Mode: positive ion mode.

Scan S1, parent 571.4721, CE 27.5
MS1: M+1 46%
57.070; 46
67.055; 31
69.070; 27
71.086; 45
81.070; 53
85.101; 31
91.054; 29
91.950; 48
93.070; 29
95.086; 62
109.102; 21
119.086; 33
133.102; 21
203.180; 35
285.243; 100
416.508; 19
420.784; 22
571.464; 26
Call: Fragments with one fitting formula: 133.102 C10H13+, 109.102 C8H13+, 95.086 C7H11+, 85.101 C6H13+, 81.070 C6H9+, 71.086 C5H11+, 69.070 C5H9+, 67.055 C5H7+, 57.070 C4H9+. Candidate ion formulas, none certain: C37H63O4+ 0.35. Retention 6.6 min.

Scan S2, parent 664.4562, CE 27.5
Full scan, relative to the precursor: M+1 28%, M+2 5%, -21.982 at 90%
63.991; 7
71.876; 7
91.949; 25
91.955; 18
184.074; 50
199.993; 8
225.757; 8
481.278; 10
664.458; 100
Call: Tentative composition C34H67NO9P+. Retention 6.7 min.

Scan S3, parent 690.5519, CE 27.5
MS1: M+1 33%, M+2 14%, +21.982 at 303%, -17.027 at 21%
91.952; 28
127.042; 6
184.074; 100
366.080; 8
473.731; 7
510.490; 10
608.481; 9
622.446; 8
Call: Tentative composition C37H77N3O6P+. Confidence 0.59. Retention 6.7 min.

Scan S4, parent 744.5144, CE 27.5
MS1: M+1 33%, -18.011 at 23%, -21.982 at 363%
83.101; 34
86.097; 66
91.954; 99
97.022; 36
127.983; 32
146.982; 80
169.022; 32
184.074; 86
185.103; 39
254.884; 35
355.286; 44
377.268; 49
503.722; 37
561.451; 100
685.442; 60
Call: A weak lead: PC 30:0;O, C38H76NO9P, [M+Na]+. Another ion of the same compound would help confirm this. Confidence 0.69. Retention 6.8 min.
Peaks: 685.442 C35H67NaO9P+ loss of C3H9N; 146.982 C2H5NaO4P+; 86.097 C5H12N+

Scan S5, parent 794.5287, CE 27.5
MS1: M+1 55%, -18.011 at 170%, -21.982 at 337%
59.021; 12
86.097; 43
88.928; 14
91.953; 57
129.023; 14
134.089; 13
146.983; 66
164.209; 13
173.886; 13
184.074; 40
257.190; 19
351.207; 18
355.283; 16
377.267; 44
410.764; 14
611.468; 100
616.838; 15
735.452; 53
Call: A weak lead: PC 34:3;O, C42H78NO9P, [M+Na]+. Confidence 0.64. Retention 6.9 min.
Peaks: 146.983 C2H5NaO4P+; 86.097 C5H12N+

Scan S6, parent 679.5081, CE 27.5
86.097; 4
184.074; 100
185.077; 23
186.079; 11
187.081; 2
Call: Likely the lipid PC 28:0 (C36H72NO8P, [M+H]+). The selected precursor is its M+1 isotope peak. Confidence 0.90. The spectrum may be mixed. Retention 6.9 min.

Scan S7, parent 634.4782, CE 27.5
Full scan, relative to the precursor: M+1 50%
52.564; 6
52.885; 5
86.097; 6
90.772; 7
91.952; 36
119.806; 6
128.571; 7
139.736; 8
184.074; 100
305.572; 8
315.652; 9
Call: Likely formula C34H68NO7P ([M+H]+, ion C34H69NO7P+). Confidence 0.81. Retention 7.0 min.
Peaks: 184.074 C5H15NO4P+; 86.097 C5H12N+

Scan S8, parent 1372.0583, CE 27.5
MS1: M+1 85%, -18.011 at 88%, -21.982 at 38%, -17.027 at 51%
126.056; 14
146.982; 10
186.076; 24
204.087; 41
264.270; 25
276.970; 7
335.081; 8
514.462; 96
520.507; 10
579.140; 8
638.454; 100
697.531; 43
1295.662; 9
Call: Composition C74H150N4NaO12P2+; not identified further. Another ion of the same compound would help confirm this. Confidence 0.98. Retention 7.0 min.
Peaks: 264.270 C18H34N+; 126.056 C6H8NO2+

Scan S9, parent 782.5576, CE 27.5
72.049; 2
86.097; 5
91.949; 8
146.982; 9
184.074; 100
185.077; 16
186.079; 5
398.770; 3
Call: Likely the lipid PC 36:5 (C44H78NO8P, [M+H]+). The selected precursor is its M+2 isotope peak. Confidence 0.75. Retention 7.1 min.

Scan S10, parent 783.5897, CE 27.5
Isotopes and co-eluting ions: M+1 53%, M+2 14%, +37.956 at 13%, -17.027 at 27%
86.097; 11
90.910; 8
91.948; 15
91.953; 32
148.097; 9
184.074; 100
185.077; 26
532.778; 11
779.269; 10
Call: Fragments with one fitting formula: 148.097 C6H14NO3+, 86.097 C5H12N+. Retention 7.1 min.

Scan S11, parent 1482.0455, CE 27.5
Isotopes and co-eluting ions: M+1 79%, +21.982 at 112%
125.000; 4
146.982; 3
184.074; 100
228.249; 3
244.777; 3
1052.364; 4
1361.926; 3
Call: Likely the lipid PC 32:2 (C40H76NO8P, [2M+Na]+). Another ion of the same compound would help confirm this. Confidence 0.88. Retention 7.1 min.

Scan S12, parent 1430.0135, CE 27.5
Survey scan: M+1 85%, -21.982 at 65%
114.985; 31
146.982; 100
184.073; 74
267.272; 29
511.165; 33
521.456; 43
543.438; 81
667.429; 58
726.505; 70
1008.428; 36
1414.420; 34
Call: Composition C76H148N2NaO16P2+; not identified further. Another ion of the same compound would help confirm this. Much of the strong signal is not assigned to this ion. Retention 7.3 min.

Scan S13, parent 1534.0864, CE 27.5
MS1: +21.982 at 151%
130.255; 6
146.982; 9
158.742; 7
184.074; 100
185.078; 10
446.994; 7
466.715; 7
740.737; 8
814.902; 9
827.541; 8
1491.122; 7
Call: Likely the lipid PC 34:3 (C42H78NO8P, [2M+Na]+). Another ion of the same compound would help confirm this. Confidence 0.80. Retention 7.3 min.

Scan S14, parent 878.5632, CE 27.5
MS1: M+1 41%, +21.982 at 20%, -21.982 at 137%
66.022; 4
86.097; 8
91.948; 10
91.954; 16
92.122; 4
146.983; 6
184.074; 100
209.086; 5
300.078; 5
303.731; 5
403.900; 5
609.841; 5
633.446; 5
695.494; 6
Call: Tentative composition C50H80NNaO8P+. The selected precursor is its M+2 isotope peak. Confidence 0.61. Retention 7.4 min.

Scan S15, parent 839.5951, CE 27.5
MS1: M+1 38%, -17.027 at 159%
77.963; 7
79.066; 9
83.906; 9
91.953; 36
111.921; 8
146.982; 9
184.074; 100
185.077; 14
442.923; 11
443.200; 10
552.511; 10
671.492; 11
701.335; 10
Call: Tentative composition C46H84N2O9P+. Another ion of the same compound would help confirm this. Confidence 0.73. Retention 7.5 min.
Peaks: 552.511 C38H66NO+; 184.074 C5H15NO4P+

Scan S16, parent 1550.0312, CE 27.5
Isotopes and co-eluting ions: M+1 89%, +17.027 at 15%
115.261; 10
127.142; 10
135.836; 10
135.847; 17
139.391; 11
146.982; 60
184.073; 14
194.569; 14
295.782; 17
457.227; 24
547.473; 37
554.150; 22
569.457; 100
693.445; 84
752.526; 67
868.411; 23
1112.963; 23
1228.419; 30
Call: Tentative composition C86H148N2NaO16P2+. Another ion of the same compound would help confirm this. Much of the strong signal is not assigned to this ion. Retention 7.5 min.

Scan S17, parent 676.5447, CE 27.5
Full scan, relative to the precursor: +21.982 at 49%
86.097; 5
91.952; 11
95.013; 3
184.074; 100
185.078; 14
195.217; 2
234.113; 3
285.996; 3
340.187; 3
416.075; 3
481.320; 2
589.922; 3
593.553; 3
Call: Likely the lipid SM 32:1;O2 (C37H75N2O6P, [M+H]+). The selected precursor is its M+1 isotope peak. Confidence 0.81. Retention 7.6 min.

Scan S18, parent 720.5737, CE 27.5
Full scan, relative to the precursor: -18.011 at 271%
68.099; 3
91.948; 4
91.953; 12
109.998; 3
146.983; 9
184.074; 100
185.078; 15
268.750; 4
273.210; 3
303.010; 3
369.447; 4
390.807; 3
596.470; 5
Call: A weak lead: SM 34:1;O3, C39H79N2O7P, [M+H]+. The selected precursor is its M+1 isotope peak. Confidence 0.67. Retention 7.6 min.

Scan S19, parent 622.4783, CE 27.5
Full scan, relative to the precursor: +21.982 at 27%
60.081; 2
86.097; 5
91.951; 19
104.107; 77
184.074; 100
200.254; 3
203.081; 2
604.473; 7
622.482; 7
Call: Composition C33H69NO7P+; not identified further. Confidence 0.93. Retention 8.3 min.
Peaks: 622.482 C33H69NO7P+ (precursor); 604.473 C33H67NO6P+ loss of H2O; 184.074 C5H15NO4P+; 104.107 C5H14NO+; 86.097 C5H12N+

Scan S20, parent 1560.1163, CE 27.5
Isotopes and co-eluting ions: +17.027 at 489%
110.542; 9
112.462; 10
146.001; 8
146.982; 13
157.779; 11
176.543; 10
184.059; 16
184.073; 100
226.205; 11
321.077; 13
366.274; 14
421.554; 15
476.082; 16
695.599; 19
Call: Likely the lipid PC 36:5 (C44H78NO8P, [2M+H]+). Another ion of the same compound would help confirm this. Confidence 0.85. Retention 8.4 min.
Peaks: 184.073 C5H15NO4P+; 184.059 C8H10NO4+; 146.001 C4H5NO3P+

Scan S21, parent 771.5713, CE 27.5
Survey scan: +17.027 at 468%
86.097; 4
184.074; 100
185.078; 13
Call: Composition C43H81NO8P+; not identified further. The selected precursor is its M+1 isotope peak. Confidence 0.97. Retention 9.2 min.

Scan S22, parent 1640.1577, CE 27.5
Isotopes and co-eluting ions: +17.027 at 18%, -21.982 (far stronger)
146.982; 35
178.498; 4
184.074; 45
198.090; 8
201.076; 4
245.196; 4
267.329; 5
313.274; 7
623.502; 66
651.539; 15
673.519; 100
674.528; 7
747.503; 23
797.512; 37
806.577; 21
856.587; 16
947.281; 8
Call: Tentative composition C94H165N2O16P2+. Another ion of the same compound would help confirm this. Much of the strong signal is not assigned to this ion. Retention 10.4 min.

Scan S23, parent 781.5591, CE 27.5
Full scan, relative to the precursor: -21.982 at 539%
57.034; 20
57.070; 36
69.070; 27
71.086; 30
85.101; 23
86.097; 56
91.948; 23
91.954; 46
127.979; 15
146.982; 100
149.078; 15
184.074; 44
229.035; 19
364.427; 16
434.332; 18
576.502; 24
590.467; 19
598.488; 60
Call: Tentative composition C42H80NNaO8P+. The selected precursor is its M+1 isotope peak. Confidence 0.50. Retention 12.2 min.

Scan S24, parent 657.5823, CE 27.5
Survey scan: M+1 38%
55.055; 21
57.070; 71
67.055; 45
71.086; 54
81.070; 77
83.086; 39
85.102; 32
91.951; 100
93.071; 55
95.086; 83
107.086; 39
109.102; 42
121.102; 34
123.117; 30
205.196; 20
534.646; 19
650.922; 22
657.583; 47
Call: Tentative composition C43H77O4+. Confidence 0.54. Retention 12.7 min.
Peaks: 657.583 C43H77O4+ (precursor); 205.196 C15H25+; 123.117 C9H15+; 121.102 C9H13+; 109.102 C8H13+; 107.086 C8H11+; 95.086 C7H11+; 93.071 C7H9+; 85.102 C6H13+; 83.086 C6H11+; 81.070 C6H9+; 71.086 C5H11+; 67.055 C5H7+; 57.070 C4H9+; 55.055 C4H7+

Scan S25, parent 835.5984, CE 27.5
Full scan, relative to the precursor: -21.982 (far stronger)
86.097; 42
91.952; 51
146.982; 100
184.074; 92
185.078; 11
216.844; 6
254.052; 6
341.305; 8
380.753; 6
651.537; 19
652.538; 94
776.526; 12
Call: Tentative composition C48H85NO8P+. The selected precursor is its M+1 isotope peak. Confidence 0.52. Retention 12.8 min.

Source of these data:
Species: Mus musculus
MS platform: Thermo Q Exactive Orbitrap
Medium: linoleic acid-enriched diet
Treatment: dimethyl fumarate
Material: blood plasma
Sample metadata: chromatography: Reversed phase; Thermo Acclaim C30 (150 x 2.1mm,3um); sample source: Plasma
Study: Diet modulates the protective effects of dimethyl fumarate mediated by the immunometabolic neutrophil receptor HCA2 - Lipidomics
Accession: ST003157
